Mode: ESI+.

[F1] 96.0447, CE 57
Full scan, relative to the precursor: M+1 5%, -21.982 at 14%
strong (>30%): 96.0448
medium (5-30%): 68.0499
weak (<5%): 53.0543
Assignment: The ion is C5H6NO+. May be an in-source fragment. Eluted at 2.4 min.
Annotated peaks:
  96.0448: C5H6NO+ precursor
  68.0499: C4H6N+ (CO lost)

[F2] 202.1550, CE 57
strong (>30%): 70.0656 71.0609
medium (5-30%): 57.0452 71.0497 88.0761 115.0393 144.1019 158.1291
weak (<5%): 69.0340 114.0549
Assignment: Likely formula C9H19N3O2 ([M+H]+, ion C9H20N3O2+). The spectrum may be mixed. Eluted at 2.4 min.
Annotated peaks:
  158.1291: C7H16N3O+ (C2H4O lost)
  144.1019: C7H14NO2+ (C2H6N2 lost)
  114.0549: C5H8NO2+ (C4H12N2 lost)
  88.0761: C4H10NO+ (C5H10N2O lost)
  71.0609: C3H7N2+ (C6H13NO2 lost)
  71.0497: C4H7O+ (C5H13N3O lost)
  70.0656: C4H8N+ (C5H12N2O2 lost)
  69.0340: C4H5O+ (C5H15N3O lost)
  57.0452: C2H5N2+ (C7H15NO2 lost)

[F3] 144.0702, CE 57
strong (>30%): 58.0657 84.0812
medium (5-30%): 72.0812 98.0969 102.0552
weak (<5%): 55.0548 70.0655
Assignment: Fragments with one fitting formula: 98.0969 C6H12N+, 84.0812 C5H10N+, 72.0812 C4H10N+. Possible markers: 84.0812 (lysine or pipecolate immonium). The spectrum may be mixed. Eluted at 2.4 min.

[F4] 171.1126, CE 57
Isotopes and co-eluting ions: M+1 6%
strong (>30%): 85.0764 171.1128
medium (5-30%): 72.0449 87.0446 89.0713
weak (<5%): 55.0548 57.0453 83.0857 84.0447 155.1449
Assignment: Likely formula C8H14N2O2 ([M+H]+, ion C8H15N2O2+). Eluted at 2.4 min.
Annotated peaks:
  171.1128: C8H15N2O2+ precursor
  89.0713: C3H9N2O+ (C5H6O lost)
  87.0446: C4H7O2+ (C4H8N2 lost)
  85.0764: C4H9N2+ (C4H6O2 lost)
  72.0449: C3H6NO+ (C5H9NO lost)
  55.0548: C4H7+ (C4H8N2O2 lost)

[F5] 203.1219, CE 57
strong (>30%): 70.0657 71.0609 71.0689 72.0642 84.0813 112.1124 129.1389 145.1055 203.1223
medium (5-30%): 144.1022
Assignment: Tentatively 2-Oxo-5-(3,3-dimethylguanidine-1-yl)pentanoic acid, CN(C)C(N)=NCCCC(=O)C(=O)O (C8H15N3O3, [M+H]+). The selected precursor is its M+1 isotope peak. Eluted at 2.4 min.

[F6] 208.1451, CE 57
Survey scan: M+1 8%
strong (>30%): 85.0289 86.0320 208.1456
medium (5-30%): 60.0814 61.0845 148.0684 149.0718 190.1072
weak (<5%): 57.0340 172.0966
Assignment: Mass differences fit C3H9N to 149.0718. Fragments with one fitting formula: 60.0814 C3H10N+. Eluted at 2.4 min.

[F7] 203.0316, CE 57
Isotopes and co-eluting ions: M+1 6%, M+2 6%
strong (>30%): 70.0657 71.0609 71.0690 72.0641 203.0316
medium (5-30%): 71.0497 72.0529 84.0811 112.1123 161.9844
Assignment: Fragments with one fitting formula: 71.0609 C3H7N2+, 70.0657 C4H8N+. Possible markers: 70.0657 (proline immonium). Eluted at 2.4 min.

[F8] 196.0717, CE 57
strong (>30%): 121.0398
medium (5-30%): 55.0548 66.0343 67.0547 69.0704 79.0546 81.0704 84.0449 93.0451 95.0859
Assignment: Tentative composition C8H10N3O3+. The spectrum may be mixed. Eluted at 2.4 min.
Annotated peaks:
  121.0398: C6H5N2O+ (C2H5NO2 lost)
  93.0451: C5H5N2+ (C3H5NO3 lost)
  84.0449: C4H6NO+ (C4H4N2O2 lost)
  81.0704: C6H9+ (C2HN3O3 lost)
  79.0546: C6H7+ (C2H3N3O3 lost)
  69.0704: C5H9+ (C3HN3O3 lost)
  67.0547: C5H7+ (C3H3N3O3 lost)
  66.0343: C4H4N+ (C4H6N2O3 lost)
  55.0548: C4H7+ (C4H3N3O3 lost)

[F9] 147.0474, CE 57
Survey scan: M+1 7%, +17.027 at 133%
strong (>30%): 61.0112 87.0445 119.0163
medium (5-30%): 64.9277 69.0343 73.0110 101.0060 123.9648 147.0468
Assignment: Tentative composition C6H11O2S+. Eluted at 2.4 min.
Annotated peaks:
  147.0468: C6H11O2S+ precursor
  119.0163: C4H7O2S+ (C2H4 lost)
  101.0060: C4H5OS+ (C2H6O lost)
  87.0445: C4H7O2+ (C2H4S lost)
  73.0110: C3H5S+ (C3H6O2 lost)
  69.0343: C4H5O+ (C2H6OS lost)
  61.0112: C2H5S+ (C4H6O2 lost)

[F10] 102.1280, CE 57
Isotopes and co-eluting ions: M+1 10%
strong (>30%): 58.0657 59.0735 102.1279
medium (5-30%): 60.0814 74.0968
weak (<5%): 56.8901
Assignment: Likely formula C6H15N ([M+H]+, ion C6H16N+). Eluted at 2.4 min.
Annotated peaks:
  102.1279: C6H16N+ precursor
  74.0968: C4H12N+ (C2H4 lost)
  60.0814: C3H10N+ (C3H6 lost)
  58.0657: C3H8N+ (C3H8 lost)

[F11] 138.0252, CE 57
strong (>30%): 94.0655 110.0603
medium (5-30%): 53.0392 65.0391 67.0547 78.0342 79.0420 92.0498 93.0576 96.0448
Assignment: Fragments with one fitting formula: 92.0498 C6H6N+, 78.0342 C5H4N+, 65.0391 C5H5+. The spectrum may be mixed. Eluted at 2.5 min.

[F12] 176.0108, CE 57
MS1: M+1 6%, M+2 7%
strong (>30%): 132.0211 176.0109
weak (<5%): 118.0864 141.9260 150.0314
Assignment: Likely formula C7H7NO2 ([M+K]+, ion C7H7KNO2+). Likely class: Pyridines and derivatives. Another ion of the same compound would help confirm this. Eluted at 2.5 min.
Annotated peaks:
  176.0109: C7H7KNO2+ precursor
  132.0211: C6H7KN+ (CO2 lost)

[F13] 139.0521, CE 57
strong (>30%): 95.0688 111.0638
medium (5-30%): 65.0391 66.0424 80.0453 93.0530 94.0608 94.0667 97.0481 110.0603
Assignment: Fragments with one fitting formula: 65.0391 C5H5+. The spectrum may be mixed. Eluted at 2.5 min.

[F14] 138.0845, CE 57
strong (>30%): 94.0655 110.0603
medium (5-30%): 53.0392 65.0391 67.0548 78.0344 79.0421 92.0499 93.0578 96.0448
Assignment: Not annotated. The spectrum may be mixed. Eluted at 2.5 min.

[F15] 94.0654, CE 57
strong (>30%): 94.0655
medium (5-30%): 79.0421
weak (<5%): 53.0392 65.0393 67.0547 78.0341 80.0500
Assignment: The ion is C6H8N+. Eluted at 2.5 min.
Ranked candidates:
  N-Methylpyridinium, C[n+]1ccccc1 as [M]+, p=0.30
  4-Methylpyridine, Cc1ccncc1 as [M+H]+, p=0.05
  3-Methylpyridine, Cc1cccnc1 as [M+H]+, p=0.04
  2-Methylpyridine, Cc1ccccn1 as [M+H]+, p=0.03
  not listed, p=0.58
Annotated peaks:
  94.0655: C6H8N+ precursor
  80.0500: C5H6N+ (CH2 lost)
  79.0421: C5H5N+•
  78.0341: C5H4N+ (CH4 lost)
  67.0547: C5H7+ (HCN lost)
  65.0393: C5H5+ (CH3N lost)
  53.0392: C4H5+ (C2H3N lost)

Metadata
Instrument: Thermo Q Exactive HF hybrid Orbitrap
Run type: medium control
Material: bacterial growth medium
Medium: Brain Heart Infusion
This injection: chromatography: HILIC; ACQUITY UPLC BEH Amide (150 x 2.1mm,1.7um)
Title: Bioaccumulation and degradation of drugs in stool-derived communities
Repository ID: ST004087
